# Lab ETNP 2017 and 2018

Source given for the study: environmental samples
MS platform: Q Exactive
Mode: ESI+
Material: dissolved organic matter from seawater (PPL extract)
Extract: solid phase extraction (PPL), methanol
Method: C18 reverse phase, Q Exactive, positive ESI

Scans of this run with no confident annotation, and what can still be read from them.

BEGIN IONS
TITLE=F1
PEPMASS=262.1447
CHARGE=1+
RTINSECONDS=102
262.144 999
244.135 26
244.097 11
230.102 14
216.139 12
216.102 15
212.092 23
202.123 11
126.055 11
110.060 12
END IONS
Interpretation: Ion formula C15H20NO3+; adduct and structure open. A better scan would help confirm this.
Peaks:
  110.060 C6H8NO+
  126.055 C6H8NO2+
  202.123 C13H16NO+ (C2H4O2 lost)
  216.102 C13H14NO2+ (C2H6O lost)
  216.139 C14H18NO+ (CH2O2 lost)
  262.144 C15H20NO3+ precursor

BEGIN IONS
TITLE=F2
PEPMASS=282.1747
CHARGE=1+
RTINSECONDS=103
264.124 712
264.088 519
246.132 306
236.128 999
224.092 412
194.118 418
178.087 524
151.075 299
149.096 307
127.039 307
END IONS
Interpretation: No annotation.

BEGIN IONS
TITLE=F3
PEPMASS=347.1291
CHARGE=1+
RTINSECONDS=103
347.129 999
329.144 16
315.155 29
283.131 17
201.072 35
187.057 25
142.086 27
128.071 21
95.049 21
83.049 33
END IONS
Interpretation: Precursor loses C6H10O4 to 201.072. Fragments with one fitting formula: 128.071 C6H10NO2+, 95.049 C6H7O+, 83.049 C5H7O+.

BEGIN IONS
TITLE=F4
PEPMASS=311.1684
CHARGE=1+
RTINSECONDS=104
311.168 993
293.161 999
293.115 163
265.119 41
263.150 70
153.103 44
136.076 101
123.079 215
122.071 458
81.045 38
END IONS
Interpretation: Unknown.

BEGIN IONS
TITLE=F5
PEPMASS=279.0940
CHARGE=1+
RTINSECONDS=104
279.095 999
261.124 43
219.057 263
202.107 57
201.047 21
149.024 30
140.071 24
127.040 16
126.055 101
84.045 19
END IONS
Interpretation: Ion formula probably C18H16OP+. A better scan would help confirm this.

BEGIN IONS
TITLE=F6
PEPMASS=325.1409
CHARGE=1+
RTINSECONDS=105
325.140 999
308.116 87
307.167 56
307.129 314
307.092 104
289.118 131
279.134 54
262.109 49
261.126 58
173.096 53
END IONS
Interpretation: Ion formula probably C15H21N2O6+. A better scan would help confirm this.
Peaks:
  173.096 C12H13O+
  279.134 C14H19N2O4+ (CH2O2 lost)
  289.118 C15H17N2O4+ (2 H2O lost)
  307.129 C15H19N2O5+ (H2O lost)
  325.140 C15H21N2O6+ precursor

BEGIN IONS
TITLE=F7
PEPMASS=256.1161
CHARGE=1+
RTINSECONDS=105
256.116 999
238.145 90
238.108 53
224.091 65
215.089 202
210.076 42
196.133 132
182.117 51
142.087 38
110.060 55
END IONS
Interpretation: Precursor loses CH4O to 224.091. Fragments with one fitting formula: 142.087 C7H12NO2+.

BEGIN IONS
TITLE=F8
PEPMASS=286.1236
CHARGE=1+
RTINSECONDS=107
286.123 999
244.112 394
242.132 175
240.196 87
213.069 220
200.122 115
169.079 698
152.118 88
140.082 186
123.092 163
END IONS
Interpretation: Fragments with one fitting formula: 152.118 C8H14N3+, 140.082 C6H10N3O+, 123.092 C7H11N2+.

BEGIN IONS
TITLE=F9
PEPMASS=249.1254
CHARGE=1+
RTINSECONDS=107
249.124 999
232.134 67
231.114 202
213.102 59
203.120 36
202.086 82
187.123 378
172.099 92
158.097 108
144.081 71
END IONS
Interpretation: Precursor loses H2O to 231.114. Fragments with one fitting formula: 158.097 C11H12N+, 144.081 C10H10N+.

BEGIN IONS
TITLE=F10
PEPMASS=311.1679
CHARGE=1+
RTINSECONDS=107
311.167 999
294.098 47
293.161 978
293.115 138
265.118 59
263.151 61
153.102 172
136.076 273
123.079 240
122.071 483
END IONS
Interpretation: Fragments with one fitting formula: 153.102 C8H13N2O+.

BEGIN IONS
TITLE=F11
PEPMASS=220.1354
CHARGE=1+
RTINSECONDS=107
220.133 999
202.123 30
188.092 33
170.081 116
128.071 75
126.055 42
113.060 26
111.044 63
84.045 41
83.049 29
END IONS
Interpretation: Fragments with one fitting formula: 84.045 C4H6NO+, 83.049 C5H7O+. Commonly read as 84.045 (glutamate or glutamine fragment), though other structures fit.

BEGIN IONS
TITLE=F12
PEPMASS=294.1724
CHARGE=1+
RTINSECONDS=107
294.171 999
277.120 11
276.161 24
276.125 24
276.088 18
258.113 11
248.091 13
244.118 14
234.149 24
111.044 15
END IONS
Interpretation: Precursor loses H2O to 276.161.

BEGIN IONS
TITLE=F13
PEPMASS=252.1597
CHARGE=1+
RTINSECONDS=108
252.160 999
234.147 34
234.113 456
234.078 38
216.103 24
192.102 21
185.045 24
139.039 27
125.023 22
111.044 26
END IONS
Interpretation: Ion formula probably C14H22NO3+. A better scan would help confirm this.

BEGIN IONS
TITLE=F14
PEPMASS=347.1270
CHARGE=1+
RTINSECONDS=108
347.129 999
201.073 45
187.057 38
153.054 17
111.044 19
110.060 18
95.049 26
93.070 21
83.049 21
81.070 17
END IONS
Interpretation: Fragments with one fitting formula: 153.054 C8H9O3+, 111.044 C6H7O2+, 110.060 C6H8NO+, 95.049 C6H7O+, 93.070 C7H9+, 83.049 C5H7O+, 81.070 C6H9+.

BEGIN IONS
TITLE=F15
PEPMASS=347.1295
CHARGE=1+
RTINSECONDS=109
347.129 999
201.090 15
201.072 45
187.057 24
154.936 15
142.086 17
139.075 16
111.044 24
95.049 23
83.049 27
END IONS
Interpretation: Precursor loses C6H10O4 to 201.072. Fragments with one fitting formula: 95.049 C6H7O+, 83.049 C5H7O+.

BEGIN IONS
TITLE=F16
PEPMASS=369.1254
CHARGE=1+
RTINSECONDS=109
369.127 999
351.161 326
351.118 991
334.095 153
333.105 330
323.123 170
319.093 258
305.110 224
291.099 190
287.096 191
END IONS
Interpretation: Precursor loses 2 H2O to 333.105, CH2O2 + H2O to 305.110.

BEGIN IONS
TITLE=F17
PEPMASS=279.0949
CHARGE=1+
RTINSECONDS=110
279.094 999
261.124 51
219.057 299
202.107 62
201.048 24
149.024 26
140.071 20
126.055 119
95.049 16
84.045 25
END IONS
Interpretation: Fragments with one fitting formula: 140.071 C7H10NO2+, 126.055 C6H8NO2+, 95.049 C6H7O+, 84.045 C4H6NO+. Tentative formulas, best first: C11H14F3N2O3+ (score 0.23, explains 73%).

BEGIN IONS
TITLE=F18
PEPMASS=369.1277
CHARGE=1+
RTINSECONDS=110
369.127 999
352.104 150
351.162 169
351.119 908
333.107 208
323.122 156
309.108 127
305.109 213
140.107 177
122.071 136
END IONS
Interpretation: Precursor loses 2 H2O to 333.107, CH2O2 to 323.122. Tentative formulas, best first: C16H21N2O8+ (score 0.66, explains 66%); C15H18N6NaO4+ (score 0.34, explains 77%). Top candidate: [M+H]+ of C16H20N2O8. If C16H21N2O8+: fragments: 352.104 C16H18NO8+, 351.119 C16H19N2O7+, 309.108 C14H17N2O6+, 140.107 C8H14NO+.

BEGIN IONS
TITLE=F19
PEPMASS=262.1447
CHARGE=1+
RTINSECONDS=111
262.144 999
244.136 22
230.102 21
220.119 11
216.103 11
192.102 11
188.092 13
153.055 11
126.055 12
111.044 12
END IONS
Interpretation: Ion formula probably C15H20NO3+. A better scan would help confirm this.
Peaks:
  111.044 C6H7O2+
  126.055 C6H8NO2+
  153.055 C8H9O3+
  192.102 C11H14NO2+ (C4H6O lost)
  216.103 C13H14NO2+ (C2H6O lost)
  262.144 C15H20NO3+ precursor

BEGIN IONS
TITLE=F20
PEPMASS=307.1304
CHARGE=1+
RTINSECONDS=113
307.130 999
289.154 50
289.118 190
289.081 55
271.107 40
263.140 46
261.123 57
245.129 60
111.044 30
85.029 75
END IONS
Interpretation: Ion formula probably C15H19N2O5+. A better scan would help confirm this.
Peaks:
  85.029 C4H5O2+
  111.044 C6H7O2+
  245.129 C14H17N2O2+ (CH2O3 lost)
  261.123 C14H17N2O3+ (CH2O2 lost)
  263.140 C14H19N2O3+ (CO2 lost)
  271.107 C15H15N2O3+ (2 H2O lost)
  289.118 C15H17N2O4+ (H2O lost)
  307.130 C15H19N2O5+ precursor

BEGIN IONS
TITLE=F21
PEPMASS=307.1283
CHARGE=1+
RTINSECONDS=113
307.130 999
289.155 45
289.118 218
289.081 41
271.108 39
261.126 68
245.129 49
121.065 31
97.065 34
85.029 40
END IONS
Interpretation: Ion formula probably C15H19N2O5+.
Peaks:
  85.029 C4H5O2+
  97.065 C6H9O+
  121.065 C8H9O+
  245.129 C14H17N2O2+ (CH2O3 lost)
  271.108 C15H15N2O3+ (2 H2O lost)
  289.118 C15H17N2O4+ (H2O lost)
  307.130 C15H19N2O5+ precursor

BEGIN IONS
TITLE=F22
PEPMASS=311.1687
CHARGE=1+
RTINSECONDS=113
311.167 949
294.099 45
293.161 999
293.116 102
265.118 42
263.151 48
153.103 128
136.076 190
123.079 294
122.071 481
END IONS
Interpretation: Fragments with one fitting formula: 153.103 C8H13N2O+.

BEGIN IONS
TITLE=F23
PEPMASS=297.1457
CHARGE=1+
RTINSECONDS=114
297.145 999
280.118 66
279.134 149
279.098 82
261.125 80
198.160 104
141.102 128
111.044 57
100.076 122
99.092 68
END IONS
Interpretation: Ion formula probably C14H21N2O5+.
Peaks:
  99.092 C5H11N2+
  100.076 C5H10NO+
  111.044 C6H7O2+
  141.102 C7H13N2O+
  279.134 C14H19N2O4+ (H2O lost)
  280.118 C14H18NO5+ (NH3 lost)
  297.145 C14H21N2O5+ precursor

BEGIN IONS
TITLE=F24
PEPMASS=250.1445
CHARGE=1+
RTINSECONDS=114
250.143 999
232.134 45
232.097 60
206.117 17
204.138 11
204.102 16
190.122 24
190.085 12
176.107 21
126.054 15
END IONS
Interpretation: Ion formula C14H20NO3+; adduct and structure open.
Peaks:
  126.054 C6H8NO2+
  176.107 C11H14NO+ (C3H6O2 lost)
  190.085 C11H12NO2+ (C3H8O lost)
  190.122 C12H16NO+ (C2H4O2 lost)
  204.102 C12H14NO2+ (C2H6O lost)
  204.138 C13H18NO+ (CH2O2 lost)
  206.117 C12H16NO2+ (C2H4O lost)
  250.143 C14H20NO3+ precursor

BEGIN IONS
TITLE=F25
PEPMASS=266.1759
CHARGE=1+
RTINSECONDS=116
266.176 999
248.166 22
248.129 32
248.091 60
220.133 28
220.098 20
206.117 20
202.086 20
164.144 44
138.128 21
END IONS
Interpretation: Ion formula probably C15H24NO3+. A better scan would help confirm this.
Peaks:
  138.128 C9H16N+
  164.144 C11H18N+
  206.117 C12H16NO2+ (C3H8O lost)
  220.133 C13H18NO2+ (C2H6O lost)
  266.176 C15H24NO3+ precursor
Ranked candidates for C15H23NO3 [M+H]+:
  Etilefrine pivalate, CCNCC(O)c1cccc(OC(=O)C(C)(C)C)c1, p=13%
  not listed, p=87%

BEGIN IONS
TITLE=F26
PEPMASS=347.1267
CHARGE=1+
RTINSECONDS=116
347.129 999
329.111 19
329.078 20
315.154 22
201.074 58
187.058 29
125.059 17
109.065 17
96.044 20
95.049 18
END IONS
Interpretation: Fragments with one fitting formula: 109.065 C7H9O+, 96.044 C5H6NO+, 95.049 C6H7O+.

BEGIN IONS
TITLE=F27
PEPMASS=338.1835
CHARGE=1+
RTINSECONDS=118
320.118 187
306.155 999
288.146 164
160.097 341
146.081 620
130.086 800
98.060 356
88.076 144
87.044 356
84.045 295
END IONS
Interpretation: Fragments with one fitting formula: 160.097 C7H14NO3+, 146.081 C6H12NO3+, 130.086 C6H12NO2+, 98.060 C5H8NO+, 88.076 C4H10NO+, 87.044 C4H7O2+, 84.045 C4H6NO+. Commonly read as 84.045 (glutamate or glutamine fragment), though other structures fit.

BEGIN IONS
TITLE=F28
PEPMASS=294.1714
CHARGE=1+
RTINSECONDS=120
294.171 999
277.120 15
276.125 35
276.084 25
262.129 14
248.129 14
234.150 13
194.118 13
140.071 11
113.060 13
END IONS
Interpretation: Ion formula probably C16H24NO4+. A better scan would help confirm this.
Peaks:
  113.060 C6H9O2+
  140.071 C7H10NO2+
  194.118 C11H16NO2+
  234.150 C14H20NO2+ (C2H4O2 lost)
  248.129 C14H18NO3+ (C2H6O lost)
  294.171 C16H24NO4+ precursor

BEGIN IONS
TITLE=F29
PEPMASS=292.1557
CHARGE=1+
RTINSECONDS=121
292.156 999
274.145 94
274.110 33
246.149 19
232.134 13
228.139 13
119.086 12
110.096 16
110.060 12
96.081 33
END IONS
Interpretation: Ion formula probably C16H22NO4+. A better scan would help confirm this.
Peaks:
  96.081 C6H10N+
  110.060 C6H8NO+
  110.096 C7H12N+
  119.086 C9H11+
  228.139 C15H18NO+ (CH2O2 + H2O lost)
  232.134 C14H18NO2+ (C2H4O2 lost)
  246.149 C15H20NO2+ (CH2O2 lost)
  274.145 C16H20NO3+ (H2O lost)
  292.156 C16H22NO4+ precursor

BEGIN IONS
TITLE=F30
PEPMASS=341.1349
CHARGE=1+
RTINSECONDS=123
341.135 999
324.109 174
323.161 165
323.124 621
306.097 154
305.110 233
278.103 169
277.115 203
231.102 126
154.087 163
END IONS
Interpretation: Ion formula probably C15H21N2O7+.
Peaks:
  154.087 C8H12NO2+
  231.102 C14H15O3+
  278.103 C14H16NO5+ (CH5NO2 lost)
  306.097 C15H16NO6+ (H2O + NH3 lost)
  323.124 C15H19N2O6+ (H2O lost)
  341.135 C15H21N2O7+ precursor

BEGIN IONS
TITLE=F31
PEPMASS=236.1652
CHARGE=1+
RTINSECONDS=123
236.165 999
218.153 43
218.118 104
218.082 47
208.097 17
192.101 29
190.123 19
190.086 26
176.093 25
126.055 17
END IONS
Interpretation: Ion formula probably C14H22NO2+.

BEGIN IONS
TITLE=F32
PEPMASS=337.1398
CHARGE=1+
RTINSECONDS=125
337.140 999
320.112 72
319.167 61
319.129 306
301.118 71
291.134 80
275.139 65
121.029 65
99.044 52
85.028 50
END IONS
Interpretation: Ion formula probably C16H21N2O6+. A better scan would help confirm this.
Peaks:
  85.028 C4H5O2+
  99.044 C5H7O2+
  121.029 C7H5O2+
  275.139 C15H19N2O3+ (CH2O3 lost)
  291.134 C15H19N2O4+ (CH2O2 lost)
  301.118 C16H17N2O4+ (2 H2O lost)
  319.129 C16H19N2O5+ (H2O lost)
  320.112 C16H18NO6+ (NH3 lost)
  337.140 C16H21N2O6+ precursor

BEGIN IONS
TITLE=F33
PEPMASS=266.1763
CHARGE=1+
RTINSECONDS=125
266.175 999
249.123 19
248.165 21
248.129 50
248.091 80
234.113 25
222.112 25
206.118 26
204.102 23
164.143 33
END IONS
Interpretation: Ion formula probably C15H24NO3+.

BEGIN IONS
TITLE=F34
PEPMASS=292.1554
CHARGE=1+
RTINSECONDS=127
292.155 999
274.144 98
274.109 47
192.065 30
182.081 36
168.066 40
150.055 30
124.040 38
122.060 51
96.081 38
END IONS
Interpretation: Ion formula probably C16H22NO4+. A better scan would help confirm this.
Peaks:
  96.081 C6H10N+
  122.060 C7H8NO+
  124.040 C6H6NO2+
  150.055 C8H8NO2+
  168.066 C8H10NO3+
  182.081 C9H12NO3+
  192.065 C10H10NO3+
  274.144 C16H20NO3+ (H2O lost)
  292.155 C16H22NO4+ precursor
